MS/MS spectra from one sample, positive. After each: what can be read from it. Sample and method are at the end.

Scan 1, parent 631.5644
293.3194:100[C21H41+] 265.2519:81[C18H33O+] 349.3448:40 557.6754:34 275.2667:19 321.3484:15 247.2481:14 613.7872:12 135.0935:9 149.1670:9 612.7747:8 575.6445:7 163.1143:6 264.2903:6 165.1596:5 331.4050:4 179.2150:4 177.1960:4 205.1512:4 191.2179:4 223.2262:4 251.2916:4 193.2228:4 137.1102:3 219.2260:3 173.1788:3 266.2793:3 237.2256:3 294.2378:3 539.7037:3 151.1717:2 614.7590:2 595.6589:2 350.3553:2
Interpretation: Best ion formula, uncertain: C41H75O4+. Confidence 0.84. RT 3546 s.

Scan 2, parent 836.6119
146.9818:100[C2H5NaO4P+] 653.5474:83 631.5659:51[C41H75O4+] 184.0734:35 777.5409:18[C43H79NaO8P+ (C3H9N lost)] 836.6166:6[precursor] 467.2536:6[C23H41NaO6P+] 293.2843:3 265.2522:3 495.2851:3
Interpretation: C46H88NNaO8P+; most likely C46H88NO8P as [M+Na]+. No structure assigned. Likely class: Glycerophospholipids. A better scan would help confirm this. Confidence 0.82. RT 3550 s.

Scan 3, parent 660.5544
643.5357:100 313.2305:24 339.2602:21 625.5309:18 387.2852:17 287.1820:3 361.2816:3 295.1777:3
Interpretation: Best ion formula, uncertain: C41H74NO5+. A better scan would help confirm this. RT 3558 s.

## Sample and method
Organism or sample type: Homo sapiens
Mass spectrometer: LTQ Orbitrap Velos
Time: 3 hours
Material: Calu-3 2B4 cells
Method: lipidomics, positive mode
Treatment: mock infection
Dataset: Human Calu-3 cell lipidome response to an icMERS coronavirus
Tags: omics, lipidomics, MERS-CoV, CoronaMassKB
